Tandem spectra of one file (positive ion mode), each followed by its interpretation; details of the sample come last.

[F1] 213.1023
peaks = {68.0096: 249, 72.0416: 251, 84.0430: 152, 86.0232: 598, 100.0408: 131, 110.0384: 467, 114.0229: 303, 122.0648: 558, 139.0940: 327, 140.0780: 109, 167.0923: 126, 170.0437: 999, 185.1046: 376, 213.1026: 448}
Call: No formula scored well. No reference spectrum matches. It comes off at 0.8 min.

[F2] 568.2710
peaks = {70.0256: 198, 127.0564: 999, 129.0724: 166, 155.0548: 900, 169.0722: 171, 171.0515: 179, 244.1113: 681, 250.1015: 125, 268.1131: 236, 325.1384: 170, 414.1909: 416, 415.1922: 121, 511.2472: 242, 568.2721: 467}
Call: No formula scored well. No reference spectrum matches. It comes off at 0.5 min.

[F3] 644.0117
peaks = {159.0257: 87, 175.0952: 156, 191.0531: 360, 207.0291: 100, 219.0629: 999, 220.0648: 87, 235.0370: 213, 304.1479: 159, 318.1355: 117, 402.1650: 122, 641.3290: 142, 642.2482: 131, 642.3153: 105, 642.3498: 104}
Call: Reads as inorganic or metal-containing ion. This scan alone may not settle the call. (p = 0.78). It comes off at 0.2 min.

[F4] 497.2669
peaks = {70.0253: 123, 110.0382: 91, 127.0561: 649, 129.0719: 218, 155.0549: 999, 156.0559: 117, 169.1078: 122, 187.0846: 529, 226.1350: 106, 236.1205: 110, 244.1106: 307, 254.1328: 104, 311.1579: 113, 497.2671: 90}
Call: Fragments with one fitting formula: 169.1078 C7H13N4O+. No formula scored well. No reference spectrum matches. It comes off at 1.1 min.

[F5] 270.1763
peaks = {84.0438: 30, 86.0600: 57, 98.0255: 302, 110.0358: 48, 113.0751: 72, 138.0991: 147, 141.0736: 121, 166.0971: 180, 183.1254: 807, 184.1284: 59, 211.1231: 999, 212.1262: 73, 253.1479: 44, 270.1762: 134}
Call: No formula scored well. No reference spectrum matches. It comes off at 0.7 min.

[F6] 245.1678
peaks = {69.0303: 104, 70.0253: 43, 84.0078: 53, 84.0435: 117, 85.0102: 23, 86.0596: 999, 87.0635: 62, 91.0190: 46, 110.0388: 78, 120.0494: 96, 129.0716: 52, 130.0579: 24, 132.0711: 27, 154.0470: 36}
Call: Fragments with one fitting formula: 86.0596 C4H8NO+. No formula scored well. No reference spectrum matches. It comes off at 1.2 min.

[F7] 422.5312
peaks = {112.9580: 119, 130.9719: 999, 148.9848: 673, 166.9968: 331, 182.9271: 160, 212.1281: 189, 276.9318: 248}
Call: Reads as inorganic or metal-containing ion. (p = 0.80). It comes off at 0.2 min.

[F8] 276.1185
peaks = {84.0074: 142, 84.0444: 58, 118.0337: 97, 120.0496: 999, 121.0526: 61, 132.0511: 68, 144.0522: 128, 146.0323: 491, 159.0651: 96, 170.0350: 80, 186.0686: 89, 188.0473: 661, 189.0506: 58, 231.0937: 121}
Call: Fragments with one fitting formula: 84.0444 C4H6NO+, 84.0074 C3H2NO2+. No formula scored well. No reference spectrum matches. It comes off at 1.2 min.

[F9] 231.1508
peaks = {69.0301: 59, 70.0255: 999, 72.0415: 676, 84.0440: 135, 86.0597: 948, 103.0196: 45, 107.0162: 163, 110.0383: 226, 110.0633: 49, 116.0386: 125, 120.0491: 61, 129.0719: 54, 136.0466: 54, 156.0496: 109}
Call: Fragments with one fitting formula: 86.0597 C4H8NO+, 84.0440 C4H6NO+. No formula scored well. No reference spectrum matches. It comes off at 0.6 min.

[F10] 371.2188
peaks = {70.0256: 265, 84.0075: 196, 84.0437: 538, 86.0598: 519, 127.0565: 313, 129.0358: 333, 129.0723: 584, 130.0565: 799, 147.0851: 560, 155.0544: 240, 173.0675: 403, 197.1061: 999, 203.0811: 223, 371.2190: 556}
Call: Fragments with one fitting formula: 86.0598 C4H8NO+, 84.0437 C4H6NO+, 84.0075 C3H2NO2+. No formula scored well. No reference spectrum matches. It comes off at 0.6 min.

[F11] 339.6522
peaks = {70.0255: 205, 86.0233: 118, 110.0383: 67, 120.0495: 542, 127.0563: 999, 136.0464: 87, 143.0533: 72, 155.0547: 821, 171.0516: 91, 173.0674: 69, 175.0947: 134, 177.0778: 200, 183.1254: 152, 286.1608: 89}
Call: Fragments with one fitting formula: 86.0233 C3H4NO2+. No formula scored well. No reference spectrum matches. It comes off at 1.1 min.

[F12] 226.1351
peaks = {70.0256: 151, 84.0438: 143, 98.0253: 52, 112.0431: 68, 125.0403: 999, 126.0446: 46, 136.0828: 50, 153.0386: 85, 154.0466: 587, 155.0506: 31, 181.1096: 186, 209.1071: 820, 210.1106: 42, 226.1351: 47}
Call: Ion formula probably C14H16N3+. This scan alone may not settle the call. Much of the strong signal is not assigned to this ion. It comes off at 0.3 min.

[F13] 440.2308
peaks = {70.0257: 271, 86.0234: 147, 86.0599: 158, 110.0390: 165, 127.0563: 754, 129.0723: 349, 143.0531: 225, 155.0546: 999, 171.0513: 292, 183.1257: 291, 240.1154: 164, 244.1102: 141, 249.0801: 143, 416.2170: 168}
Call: Fragments with one fitting formula: 86.0599 C4H8NO+, 86.0234 C3H4NO2+. No formula scored well. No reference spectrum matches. It comes off at 1.2 min.

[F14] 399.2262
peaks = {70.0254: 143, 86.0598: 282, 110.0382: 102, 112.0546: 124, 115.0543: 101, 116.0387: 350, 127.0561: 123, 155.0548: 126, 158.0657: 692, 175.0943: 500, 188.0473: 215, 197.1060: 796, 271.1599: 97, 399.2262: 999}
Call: Fragments with one fitting formula: 115.0543 C9H7+, 86.0598 C4H8NO+. No formula scored well. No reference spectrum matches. It comes off at 0.8 min.

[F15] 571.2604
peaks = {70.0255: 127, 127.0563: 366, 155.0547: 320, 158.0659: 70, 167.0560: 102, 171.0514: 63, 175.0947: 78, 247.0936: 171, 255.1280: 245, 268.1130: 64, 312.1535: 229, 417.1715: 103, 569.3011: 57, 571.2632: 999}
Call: No formula scored well. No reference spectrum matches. It comes off at 1.1 min.

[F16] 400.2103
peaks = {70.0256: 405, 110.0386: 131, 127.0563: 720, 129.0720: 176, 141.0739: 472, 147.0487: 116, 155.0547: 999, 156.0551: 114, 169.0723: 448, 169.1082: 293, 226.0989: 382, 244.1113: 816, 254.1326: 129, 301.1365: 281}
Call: Fragments with one fitting formula: 169.1082 C7H13N4O+. No formula scored well. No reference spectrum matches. It comes off at 0.5 min.

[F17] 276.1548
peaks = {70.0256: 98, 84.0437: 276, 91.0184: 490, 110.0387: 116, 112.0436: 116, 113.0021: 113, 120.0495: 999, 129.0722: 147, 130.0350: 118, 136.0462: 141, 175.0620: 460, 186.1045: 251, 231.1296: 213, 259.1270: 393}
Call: Neutral losses: NH3 to 259.1270. Fragments with one fitting formula: 84.0437 C4H6NO+. No formula scored well. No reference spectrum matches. It comes off at 0.7 min.

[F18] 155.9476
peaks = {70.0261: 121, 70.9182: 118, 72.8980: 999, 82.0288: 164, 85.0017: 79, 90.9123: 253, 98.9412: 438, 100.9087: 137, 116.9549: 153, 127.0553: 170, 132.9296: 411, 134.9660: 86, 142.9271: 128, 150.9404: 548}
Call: Reads as inorganic or metal-containing ion. (p = 0.80). It comes off at 0.0 min.

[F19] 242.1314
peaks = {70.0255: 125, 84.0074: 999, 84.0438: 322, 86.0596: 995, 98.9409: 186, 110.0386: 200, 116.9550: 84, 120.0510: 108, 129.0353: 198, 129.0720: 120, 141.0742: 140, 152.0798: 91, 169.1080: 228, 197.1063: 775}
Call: Fragments with one fitting formula: 86.0596 C4H8NO+, 84.0438 C4H6NO+. No formula scored well. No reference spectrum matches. It comes off at 1.2 min.

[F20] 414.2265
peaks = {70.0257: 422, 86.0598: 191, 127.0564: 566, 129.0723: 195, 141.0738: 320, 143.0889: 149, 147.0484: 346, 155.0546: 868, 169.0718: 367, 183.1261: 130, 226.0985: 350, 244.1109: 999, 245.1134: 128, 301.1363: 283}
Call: Fragments with one fitting formula: 86.0598 C4H8NO+. No formula scored well. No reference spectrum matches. It comes off at 1.0 min.

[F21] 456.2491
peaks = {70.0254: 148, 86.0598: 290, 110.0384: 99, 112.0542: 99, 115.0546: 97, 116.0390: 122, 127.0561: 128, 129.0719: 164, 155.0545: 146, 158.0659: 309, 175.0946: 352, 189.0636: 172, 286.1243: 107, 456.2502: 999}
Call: Fragments with one fitting formula: 115.0546 C9H7+, 86.0598 C4H8NO+. No formula scored well. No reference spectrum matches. It comes off at 1.0 min.

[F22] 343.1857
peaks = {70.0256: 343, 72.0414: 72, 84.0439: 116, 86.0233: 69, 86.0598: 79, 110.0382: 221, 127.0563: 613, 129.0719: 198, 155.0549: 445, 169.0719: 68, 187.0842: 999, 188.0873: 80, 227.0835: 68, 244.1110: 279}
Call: Fragments with one fitting formula: 86.0598 C4H8NO+, 86.0233 C3H4NO2+, 84.0439 C4H6NO+. No formula scored well. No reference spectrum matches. It comes off at 0.5 min.

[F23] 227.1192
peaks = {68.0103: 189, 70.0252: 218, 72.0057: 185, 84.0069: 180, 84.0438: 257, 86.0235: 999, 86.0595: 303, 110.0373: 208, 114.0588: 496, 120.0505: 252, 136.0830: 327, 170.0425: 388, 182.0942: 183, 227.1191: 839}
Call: Fragments with one fitting formula: 86.0595 C4H8NO+, 84.0438 C4H6NO+. No formula scored well. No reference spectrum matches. It comes off at 1.3 min.

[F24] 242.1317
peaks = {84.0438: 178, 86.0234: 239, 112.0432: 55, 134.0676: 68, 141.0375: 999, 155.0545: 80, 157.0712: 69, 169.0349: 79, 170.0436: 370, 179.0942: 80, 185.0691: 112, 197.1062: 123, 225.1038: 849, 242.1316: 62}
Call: Neutral losses: NH3 to 225.1038. Fragments with one fitting formula: 84.0438 C4H6NO+. No formula scored well. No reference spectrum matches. It comes off at 0.2 min.

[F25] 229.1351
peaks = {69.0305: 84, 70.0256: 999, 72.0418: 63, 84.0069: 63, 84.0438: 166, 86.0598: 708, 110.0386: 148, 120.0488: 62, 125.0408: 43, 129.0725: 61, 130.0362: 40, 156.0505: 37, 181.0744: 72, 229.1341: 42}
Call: Fragments with one fitting formula: 86.0598 C4H8NO+, 84.0438 C4H6NO+. No formula scored well. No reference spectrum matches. It comes off at 0.6 min.

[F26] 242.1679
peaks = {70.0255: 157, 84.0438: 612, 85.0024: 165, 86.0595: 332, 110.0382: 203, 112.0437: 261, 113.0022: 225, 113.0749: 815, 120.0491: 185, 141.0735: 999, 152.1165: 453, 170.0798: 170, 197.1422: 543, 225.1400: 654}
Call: Neutral losses: NH3 to 225.1400. No formula scored well. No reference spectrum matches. It comes off at 0.6 min.

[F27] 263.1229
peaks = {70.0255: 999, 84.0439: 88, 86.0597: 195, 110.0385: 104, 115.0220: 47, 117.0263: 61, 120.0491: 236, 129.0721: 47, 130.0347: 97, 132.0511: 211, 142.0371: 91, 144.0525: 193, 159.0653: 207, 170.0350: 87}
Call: Fragments with one fitting formula: 86.0597 C4H8NO+, 84.0439 C4H6NO+. No formula scored well. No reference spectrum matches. It comes off at 0.9 min.

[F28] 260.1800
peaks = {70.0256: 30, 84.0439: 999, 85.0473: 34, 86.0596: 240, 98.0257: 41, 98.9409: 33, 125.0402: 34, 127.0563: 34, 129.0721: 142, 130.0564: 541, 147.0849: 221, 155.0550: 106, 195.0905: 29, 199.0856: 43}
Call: Candidate ion formulas, none certain: C12H26N3OS+ (score 0.55, explains 46%). The first would be C12H25N3OS as [M+H]+. If C12H26N3OS+: peaks explained: 86.0596 C4H8NO+, 84.0439 C4H6NO+. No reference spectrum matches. It comes off at 0.3 min.

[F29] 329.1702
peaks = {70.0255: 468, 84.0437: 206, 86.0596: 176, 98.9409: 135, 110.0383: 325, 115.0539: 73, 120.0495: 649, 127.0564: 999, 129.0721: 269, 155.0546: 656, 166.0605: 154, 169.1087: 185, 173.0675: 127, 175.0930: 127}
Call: Fragments with one fitting formula: 115.0539 C9H7+, 86.0596 C4H8NO+, 84.0437 C4H6NO+. No formula scored well. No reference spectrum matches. It comes off at 0.5 min.

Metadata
Organism or sample type: Paenibacillus
Instrument: impact HD
Run details: material: bacterial culture extract; medium: Nutrient Broth; treatment: coffee extract; time: 48 h
Dataset: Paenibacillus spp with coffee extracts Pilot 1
